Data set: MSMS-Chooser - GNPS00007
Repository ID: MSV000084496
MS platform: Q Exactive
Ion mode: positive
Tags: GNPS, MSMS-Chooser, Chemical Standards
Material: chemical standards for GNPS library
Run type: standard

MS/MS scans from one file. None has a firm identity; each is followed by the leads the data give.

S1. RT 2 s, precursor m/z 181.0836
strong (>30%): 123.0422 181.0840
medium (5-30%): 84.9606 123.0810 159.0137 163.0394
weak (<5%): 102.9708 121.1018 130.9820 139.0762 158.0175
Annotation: Tentative composition C8H14NaO3+.
Possible structures for C8H14O3 [M+Na]+ (probability): 27% 1-hydroxypropyl 2-methylbut-2-enoate, CC=C(C)C(=O)OC(O)CC; 9% 4-hydroxy-4-methylheptane-2,6-dione, CC(=O)CC(C)(O)CC(C)=O; 7% 1-hydroxypropyl 3-methylbut-2-enoate, CCC(O)OC(=O)C=C(C)C; 6% 6-hydroxy-6-methylheptane-2,4-dione, CC(=O)CC(=O)CC(C)(C)O; 51% other
Annotated peaks: m/z 181.0840 C8H14NaO3+ precursor; m/z 123.0810 C8H11O+ loss of H3NaO2; m/z 123.0422 C5H8NaO2+ loss of C3H6O

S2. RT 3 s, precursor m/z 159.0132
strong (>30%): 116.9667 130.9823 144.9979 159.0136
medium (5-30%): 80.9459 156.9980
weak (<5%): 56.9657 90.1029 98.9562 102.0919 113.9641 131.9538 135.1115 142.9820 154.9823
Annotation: Reads as inorganic or metal-containing ion.

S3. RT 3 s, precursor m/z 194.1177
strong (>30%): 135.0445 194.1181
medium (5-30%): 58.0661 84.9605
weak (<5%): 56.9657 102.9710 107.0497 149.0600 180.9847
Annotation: Tentatively (4-carboxyphenyl)methyl-trimethylazanium, C[N+](C)(C)Cc1ccc(C(=O)O)cc1 (C11H16NO2, [M]+).
Possible structures for C11H16NO2 [M]+ (probability): 53% (4-carboxyphenyl)methyl-trimethylazanium, C[N+](C)(C)Cc1ccc(C(=O)O)cc1; 5% (3-carboxyphenyl)methyl-trimethylazanium, C[N+](C)(C)Cc1cccc(C(=O)O)c1; 42% other
Annotated peaks: m/z 194.1181 C11H16NO2+ precursor; m/z 135.0445 C8H7O2+ loss of C3H9N; m/z 107.0497 C7H7O+ loss of C4H9NO; m/z 58.0661 C3H8N+ loss of C8H8O2

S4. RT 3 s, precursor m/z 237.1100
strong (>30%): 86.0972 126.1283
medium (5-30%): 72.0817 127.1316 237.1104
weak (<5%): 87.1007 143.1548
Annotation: Fragments with one fitting formula: 86.0972 C5H12N+, 72.0817 C4H10N+.

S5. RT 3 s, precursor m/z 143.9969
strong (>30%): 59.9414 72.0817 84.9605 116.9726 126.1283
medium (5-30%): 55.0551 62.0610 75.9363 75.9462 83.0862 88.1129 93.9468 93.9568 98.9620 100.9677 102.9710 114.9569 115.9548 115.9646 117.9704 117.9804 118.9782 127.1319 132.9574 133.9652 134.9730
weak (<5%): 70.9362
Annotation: Reads as inorganic or metal-containing ion.

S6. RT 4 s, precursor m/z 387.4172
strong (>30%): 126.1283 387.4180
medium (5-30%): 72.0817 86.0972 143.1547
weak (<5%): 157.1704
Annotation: Fragments with one fitting formula: 143.1547 C8H19N2+, 126.1283 C8H16N+, 86.0972 C5H12N+, 72.0817 C4H10N+.

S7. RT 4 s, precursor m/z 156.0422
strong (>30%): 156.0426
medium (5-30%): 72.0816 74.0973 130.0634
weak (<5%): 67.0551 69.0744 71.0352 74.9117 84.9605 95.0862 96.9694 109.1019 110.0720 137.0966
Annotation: Precursor loses C3H9N to 96.9694. Fragments with one fitting formula: 72.0816 C4H10N+.

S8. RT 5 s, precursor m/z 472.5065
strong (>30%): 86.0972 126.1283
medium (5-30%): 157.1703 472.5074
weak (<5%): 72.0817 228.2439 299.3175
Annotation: Ion C26H62N7+, likely [M+H]+ of C26H61N7; structure open.
Possible structures for C26H61N7 [M+H]+ (probability): 21% CNCCCCNCCCCNCCCCNCCCCNCCCCNCCCCNC (in silico); 79% other
Annotated peaks: m/z 472.5074 C26H62N7+ precursor; m/z 228.2439 C13H30N3+; m/z 157.1703 C9H21N2+; m/z 126.1283 C8H16N+; m/z 86.0972 C5H12N+
